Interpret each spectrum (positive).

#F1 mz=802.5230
802.5223 (10, precursor), 184.0734 (100, C5H15NO4P+), 125.0001 (21, C2H6O4P+), 98.9846 (4), 86.0971 (31, C5H12N+), 71.0737 (4), 60.0817 (6, C3H10N+)
Result: Best ion formula, uncertain: C42H77NO11P+. Energy setting: 27.5.

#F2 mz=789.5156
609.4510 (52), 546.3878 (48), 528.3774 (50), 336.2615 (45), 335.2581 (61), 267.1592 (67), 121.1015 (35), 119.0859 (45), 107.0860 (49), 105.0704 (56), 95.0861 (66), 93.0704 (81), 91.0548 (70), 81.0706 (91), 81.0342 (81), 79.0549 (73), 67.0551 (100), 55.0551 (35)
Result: Small ions: 121.1015 C9H13+, 119.0859 C9H11+, 107.0860 C8H11+, 105.0704 C8H9+, 95.0861 C7H11+, 93.0704 C7H9+, 91.0548 C7H7+, 81.0706 C6H9+, 81.0342 C5H5O+, 79.0549 C6H7+. Possible markers: 91.0548 (benzyl or tropylium). No formula scored well. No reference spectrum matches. Energy setting: 27.5.

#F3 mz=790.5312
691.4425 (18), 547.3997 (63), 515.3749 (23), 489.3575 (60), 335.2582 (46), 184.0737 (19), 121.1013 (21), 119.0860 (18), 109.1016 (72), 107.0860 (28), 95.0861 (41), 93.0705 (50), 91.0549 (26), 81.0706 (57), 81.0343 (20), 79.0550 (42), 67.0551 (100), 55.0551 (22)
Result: Small ions: 121.1013 C9H13+, 119.0860 C9H11+, 109.1016 C8H13+, 107.0860 C8H11+, 95.0861 C7H11+, 93.0705 C7H9+, 91.0549 C7H7+, 81.0706 C6H9+. Possible markers: 91.0549 (benzyl or tropylium). No formula scored well. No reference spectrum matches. Energy setting: 27.5.

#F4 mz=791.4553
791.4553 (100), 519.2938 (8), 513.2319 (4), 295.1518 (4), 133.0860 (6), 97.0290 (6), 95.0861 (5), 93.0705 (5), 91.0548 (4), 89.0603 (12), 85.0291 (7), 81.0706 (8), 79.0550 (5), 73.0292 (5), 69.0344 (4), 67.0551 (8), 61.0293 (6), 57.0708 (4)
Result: Small ions: 133.0860 C6H13O3+, 97.0290 C5H5O2+, 95.0861 C7H11+, 93.0705 C7H9+, 91.0548 C7H7+, 89.0603 C4H9O2+, 85.0291 C4H5O2+, 81.0706 C6H9+. Possible markers: 133.0860 (polyethylene glycol unit), 91.0548 (benzyl or tropylium), 89.0603 (polyethylene glycol unit). No formula scored well. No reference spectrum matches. Energy setting: 27.5.

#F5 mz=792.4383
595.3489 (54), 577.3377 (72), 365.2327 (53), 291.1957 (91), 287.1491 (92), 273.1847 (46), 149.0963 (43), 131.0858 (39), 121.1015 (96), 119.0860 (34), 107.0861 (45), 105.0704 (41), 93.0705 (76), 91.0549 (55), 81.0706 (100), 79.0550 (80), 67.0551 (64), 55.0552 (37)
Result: Small ions: 149.0963 C10H13O+, 131.0858 C10H11+, 121.1015 C9H13+, 119.0860 C9H11+, 107.0861 C8H11+, 105.0704 C8H9+, 93.0705 C7H9+, 91.0549 C7H7+. Possible markers: 91.0549 (benzyl or tropylium). No formula scored well. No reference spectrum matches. Energy setting: 27.5.

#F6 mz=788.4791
555.3682 (74), 475.3054 (100, C28H43O6+), 435.2743 (79, C25H39O6+), 281.1747 (93, C16H25O4+), 275.2007 (37, C18H27O2+), 147.1169 (38, C11H15+), 133.1013 (27, C10H13+), 119.0859 (38, C9H11+), 109.1015 (36, C8H13+), 107.0859 (36, C8H11+), 105.0703 (60, C8H9+), 95.0861 (41, C7H11+), 93.0704 (85, C7H9+), 91.0548 (65, C7H7+), 81.0706 (76, C6H9+), 79.0549 (86, C6H7+), 67.0551 (89, C5H7+), 55.0551 (26, C4H7+)
Result: Likely formula C40H66O14 ([M+NH4]+, ion C40H70NO14+). Energy setting: 27.5.

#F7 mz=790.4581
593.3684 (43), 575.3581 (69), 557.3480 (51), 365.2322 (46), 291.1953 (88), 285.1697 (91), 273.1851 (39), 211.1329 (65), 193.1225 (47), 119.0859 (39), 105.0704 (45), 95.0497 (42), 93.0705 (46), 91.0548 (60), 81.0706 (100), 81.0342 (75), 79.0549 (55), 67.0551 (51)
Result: Small ions: 119.0859 C9H11+, 105.0704 C8H9+, 95.0497 C6H7O+, 93.0705 C7H9+, 91.0548 C7H7+, 81.0706 C6H9+, 81.0342 C5H5O+, 79.0549 C6H7+. Possible markers: 91.0548 (benzyl or tropylium). No formula scored well. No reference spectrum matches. Energy setting: 27.5.

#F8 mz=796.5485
778.5380 (5, C44H77NO8P+ (H2O lost)), 184.0735 (100, C5H15NO4P+), 125.0001 (20, C2H6O4P+), 98.9847 (3), 86.0971 (31, C5H12N+), 71.0738 (3), 60.0817 (6, C3H10N+)
Result: Likely formula C44H78NO9P ([M+H]+, ion C44H79NO9P+). Energy setting: 27.5.

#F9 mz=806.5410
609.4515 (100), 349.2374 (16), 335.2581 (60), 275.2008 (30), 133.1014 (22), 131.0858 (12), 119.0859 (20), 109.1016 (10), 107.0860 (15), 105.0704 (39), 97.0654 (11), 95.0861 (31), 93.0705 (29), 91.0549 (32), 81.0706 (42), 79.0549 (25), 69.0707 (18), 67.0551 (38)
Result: Small ions: 133.1014 C10H13+, 131.0858 C10H11+, 119.0859 C9H11+, 109.1016 C8H13+, 107.0860 C8H11+, 105.0704 C8H9+, 97.0654 C6H9O+, 95.0861 C7H11+, 93.0705 C7H9+, 91.0549 C7H7+, 81.0706 C6H9+, 79.0549 C6H7+. Possible markers: 91.0549 (benzyl or tropylium). No formula scored well. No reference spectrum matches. Energy setting: 27.5.

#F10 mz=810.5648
778.5385 (7, C44H77NO8P+ (CH4O lost)), 184.0735 (100, C5H15NO4P+), 125.0002 (19, C2H6O4P+), 86.0971 (29, C5H12N+), 71.0738 (3), 60.0817 (6, C3H10N+)
Result: Best ion formula, uncertain: C45H81NO9P+. Energy setting: 27.5.

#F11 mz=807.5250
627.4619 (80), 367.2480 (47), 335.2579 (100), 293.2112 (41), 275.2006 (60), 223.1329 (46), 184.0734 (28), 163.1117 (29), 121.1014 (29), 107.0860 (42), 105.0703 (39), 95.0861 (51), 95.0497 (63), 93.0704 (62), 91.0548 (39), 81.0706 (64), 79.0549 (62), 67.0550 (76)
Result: Losses from the precursor: C6H12O6 to 627.4619. Small ions: 163.1117 C11H15O+, 121.1014 C9H13+, 107.0860 C8H11+, 105.0703 C8H9+, 95.0861 C7H11+, 95.0497 C6H7O+, 93.0704 C7H9+, 91.0548 C7H7+, 81.0706 C6H9+, 79.0549 C6H7+. Possible markers: 91.0548 (benzyl or tropylium). No formula scored well. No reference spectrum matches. Energy setting: 27.5.

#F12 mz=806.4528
609.3639 (46, C33H53O10+ (C6H15NO6 lost)), 591.3535 (88), 573.3427 (75), 301.1648 (61, C15H25O6+), 291.1958 (77, C18H27O3+), 283.1543 (56, C15H23O5+), 273.1852 (47, C18H25O2+), 265.1438 (73, C15H21O4+), 163.1120 (57, C11H15O+), 145.1015 (51, C11H13+), 135.1171 (38, C10H15+), 121.1015 (39, C9H13+), 107.0497 (55, C7H7O+), 93.0706 (63, C7H9+), 91.0549 (54, C7H7+), 81.0707 (100, C6H9+), 79.0550 (71, C6H7+), 67.0551 (81, C5H7+)
Result: A weak lead: MGDG 30:5;O6, C39H64O16, [M+NH4]+. Energy setting: 27.5.

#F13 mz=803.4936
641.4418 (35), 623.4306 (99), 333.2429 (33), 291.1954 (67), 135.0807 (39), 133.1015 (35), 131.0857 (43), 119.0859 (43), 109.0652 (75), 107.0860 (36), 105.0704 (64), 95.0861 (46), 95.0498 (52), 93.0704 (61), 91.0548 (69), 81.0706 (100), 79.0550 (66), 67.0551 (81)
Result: Losses from the precursor: C6H10O5 to 641.4418, C6H12O6 to 623.4306. Small ions: 135.0807 C9H11O+, 133.1015 C10H13+, 131.0857 C10H11+, 119.0859 C9H11+, 109.0652 C7H9O+, 107.0860 C8H11+, 105.0704 C8H9+, 95.0861 C7H11+, 95.0498 C6H7O+, 93.0704 C7H9+, 91.0548 C7H7+, 81.0706 C6H9+, 79.0550 C6H7+. Possible markers: 91.0548 (benzyl or tropylium). No formula scored well. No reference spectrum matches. Energy setting: 27.5.

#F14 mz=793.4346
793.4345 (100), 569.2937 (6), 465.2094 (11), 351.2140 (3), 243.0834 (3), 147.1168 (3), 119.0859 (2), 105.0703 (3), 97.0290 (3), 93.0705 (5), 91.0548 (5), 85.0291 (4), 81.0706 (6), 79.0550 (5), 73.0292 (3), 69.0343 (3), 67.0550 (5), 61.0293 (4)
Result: Small ions: 147.1168 C11H15+, 119.0859 C9H11+, 105.0703 C8H9+, 97.0290 C5H5O2+, 93.0705 C7H9+, 91.0548 C7H7+, 85.0291 C4H5O2+. Possible markers: 91.0548 (benzyl or tropylium). No formula scored well. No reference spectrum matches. Energy setting: 27.5.

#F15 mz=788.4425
591.3528 (100, C33H51O9+ (C6H15NO6 lost)), 573.3427 (49), 555.3319 (22), 381.2281 (38, C21H33O6+), 285.1697 (29, C15H25O5+), 283.1540 (31, C15H23O5+), 211.1329 (28, C12H19O3+), 193.1224 (23, C12H17O2+), 119.0859 (28, C9H11+), 107.0860 (20, C8H11+), 105.0704 (23, C8H9+), 93.0705 (32, C7H9+), 91.0548 (37, C7H7+), 81.0706 (53, C6H9+), 81.0342 (39, C5H5O+), 79.0549 (37, C6H7+), 67.0551 (39, C5H7+), 55.0551 (26, C4H7+)
Result: Likely formula C39H62O15 ([M+NH4]+, ion C39H66NO15+). Energy setting: 27.5.

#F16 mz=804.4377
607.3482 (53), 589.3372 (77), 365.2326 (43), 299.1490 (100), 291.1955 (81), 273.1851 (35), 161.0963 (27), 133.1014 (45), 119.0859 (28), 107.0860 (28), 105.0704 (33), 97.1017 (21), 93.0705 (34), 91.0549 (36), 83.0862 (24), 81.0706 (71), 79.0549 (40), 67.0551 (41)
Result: Small ions: 133.1014 C10H13+, 119.0859 C9H11+, 107.0860 C8H11+, 105.0704 C8H9+, 97.1017 C7H13+, 93.0705 C7H9+, 91.0549 C7H7+, 83.0862 C6H11+, 81.0706 C6H9+, 79.0549 C6H7+. Possible markers: 91.0549 (benzyl or tropylium). No formula scored well. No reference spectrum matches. Energy setting: 27.5.

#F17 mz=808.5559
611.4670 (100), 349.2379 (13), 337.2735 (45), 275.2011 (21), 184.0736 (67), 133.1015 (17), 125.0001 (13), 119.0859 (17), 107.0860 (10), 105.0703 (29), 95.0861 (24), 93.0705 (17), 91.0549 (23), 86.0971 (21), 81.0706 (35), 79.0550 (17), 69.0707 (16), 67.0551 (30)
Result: Small ions: 133.1015 C10H13+, 119.0859 C9H11+, 107.0860 C8H11+, 105.0703 C8H9+, 95.0861 C7H11+, 93.0705 C7H9+, 91.0549 C7H7+, 86.0971 C5H12N+, 81.0706 C6H9+. Possible markers: 91.0549 (benzyl or tropylium). No formula scored well. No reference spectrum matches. Energy setting: 27.5.

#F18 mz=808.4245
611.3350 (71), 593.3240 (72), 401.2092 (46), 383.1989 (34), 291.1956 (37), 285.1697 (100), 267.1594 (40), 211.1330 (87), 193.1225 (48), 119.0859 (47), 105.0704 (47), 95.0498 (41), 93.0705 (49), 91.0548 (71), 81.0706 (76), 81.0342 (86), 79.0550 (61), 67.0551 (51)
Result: Small ions: 119.0859 C9H11+, 105.0704 C8H9+, 95.0498 C6H7O+, 93.0705 C7H9+, 91.0548 C7H7+, 81.0706 C6H9+, 81.0342 C5H5O+. Possible markers: 91.0548 (benzyl or tropylium). No formula scored well. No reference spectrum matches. Energy setting: 27.5.

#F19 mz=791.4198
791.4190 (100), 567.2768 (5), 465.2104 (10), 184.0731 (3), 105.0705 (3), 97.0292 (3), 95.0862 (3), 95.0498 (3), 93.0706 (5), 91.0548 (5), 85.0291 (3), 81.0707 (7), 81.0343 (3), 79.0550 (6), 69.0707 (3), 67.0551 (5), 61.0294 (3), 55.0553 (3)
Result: Small ions: 105.0705 C8H9+, 97.0292 C5H5O2+, 95.0862 C7H11+, 95.0498 C6H7O+, 93.0706 C7H9+, 91.0548 C7H7+, 85.0291 C4H5O2+. Possible markers: 91.0548 (benzyl or tropylium). No formula scored well. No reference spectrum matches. Energy setting: 27.5.

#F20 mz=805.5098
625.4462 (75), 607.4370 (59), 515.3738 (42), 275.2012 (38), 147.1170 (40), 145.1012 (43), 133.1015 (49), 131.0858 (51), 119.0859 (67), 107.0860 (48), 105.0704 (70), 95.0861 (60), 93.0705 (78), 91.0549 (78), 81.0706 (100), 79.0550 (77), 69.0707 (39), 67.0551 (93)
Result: Losses from the precursor: C6H12O6 to 625.4462. Small ions: 147.1170 C11H15+, 145.1012 C11H13+, 133.1015 C10H13+, 131.0858 C10H11+, 119.0859 C9H11+, 107.0860 C8H11+, 105.0704 C8H9+, 95.0861 C7H11+, 93.0705 C7H9+, 91.0549 C7H7+. Possible markers: 91.0549 (benzyl or tropylium). No formula scored well. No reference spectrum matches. Energy setting: 27.5.

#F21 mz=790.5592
790.5600 (5, precursor), 184.0736 (100, C5H15NO4P+), 125.0002 (21, C2H6O4P+), 98.9847 (4), 86.0971 (31, C5H12N+), 71.0738 (3), 60.0817 (7, C3H10N+)
Result: A weak lead: PC 34:2;O2, C42H80NO10P, [M+H]+. Energy setting: 27.5.

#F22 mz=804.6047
804.6133 (5, precursor), 329.3050 (4, C20H41O3+), 285.2794 (7, C18H37O2+), 221.1390 (4, C10H21O5+), 184.0735 (11, C9H12O4+•), 177.1124 (21, C8H17O4+), 133.0862 (54, C6H13O3+), 117.0914 (11, C6H13O2+), 97.1019 (5, C7H13+), 89.0604 (100, C4H9O2+), 87.0447 (13, C4H7O2+), 86.0972 (5), 85.1019 (19, C6H13+), 83.0863 (5, C6H11+), 73.0656 (12, C4H9O+), 71.0864 (30, C5H11+), 69.0707 (6, C5H9+), 57.0708 (36, C4H9+)
Result: [M+NH4]+ of C40H82O14; a weak lead is CCCCCCCCCCCCCCOCCOCCOCCOCCOCCOCCOCCOCCOCCOCCOCCOCCOCCO or something close to it. Likely class: Organooxygen compounds. Energy setting: 27.5.
Chance of each structure for C40H82O14 [M+NH4]+: CCCCCCCCCCCCCCOCCOCCOCCOCCOCCOCCOCCOCCOCCOCCOCCOCCOCCO 50% | other 50%

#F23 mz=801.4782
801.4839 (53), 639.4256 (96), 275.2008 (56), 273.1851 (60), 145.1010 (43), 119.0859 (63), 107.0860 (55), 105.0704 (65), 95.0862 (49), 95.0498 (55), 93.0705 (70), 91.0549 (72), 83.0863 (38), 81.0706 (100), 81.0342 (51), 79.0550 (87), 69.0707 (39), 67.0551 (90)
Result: Losses from the precursor: C6H10O5 to 639.4256. Small ions: 119.0859 C9H11+, 107.0860 C8H11+, 105.0704 C8H9+, 95.0862 C7H11+, 95.0498 C6H7O+, 93.0705 C7H9+, 91.0549 C7H7+, 81.0706 C6H9+, 81.0342 C5H5O+. Possible markers: 91.0549 (benzyl or tropylium). No formula scored well. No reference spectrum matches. Energy setting: 27.5.

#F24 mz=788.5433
788.5435 (5, precursor), 184.0735 (100, C5H15NO4P+), 125.0001 (21, C2H6O4P+), 98.9847 (4), 86.0971 (31, C5H12N+), 71.0738 (3), 60.0817 (6, C3H10N+)
Result: Likely the lipid PS 36:2 (C42H78NO10P, [M+H]+). Energy setting: 27.5.

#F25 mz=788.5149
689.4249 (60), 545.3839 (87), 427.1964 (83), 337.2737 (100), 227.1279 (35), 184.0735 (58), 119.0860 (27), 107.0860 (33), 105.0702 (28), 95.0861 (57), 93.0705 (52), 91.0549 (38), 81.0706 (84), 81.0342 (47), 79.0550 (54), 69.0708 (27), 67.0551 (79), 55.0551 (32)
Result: Small ions: 119.0860 C9H11+, 107.0860 C8H11+, 105.0702 C8H9+, 95.0861 C7H11+, 93.0705 C7H9+, 91.0549 C7H7+, 81.0706 C6H9+, 81.0342 C5H5O+. Possible markers: 91.0549 (benzyl or tropylium). No formula scored well. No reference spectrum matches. Energy setting: 27.5.

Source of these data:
Species named by the depositors: Begonia cucullata
Mass spectrometer: Q Exactive
Data set: Reference metabolome of Begonia cucullata, several tissues, redundant spectra removed
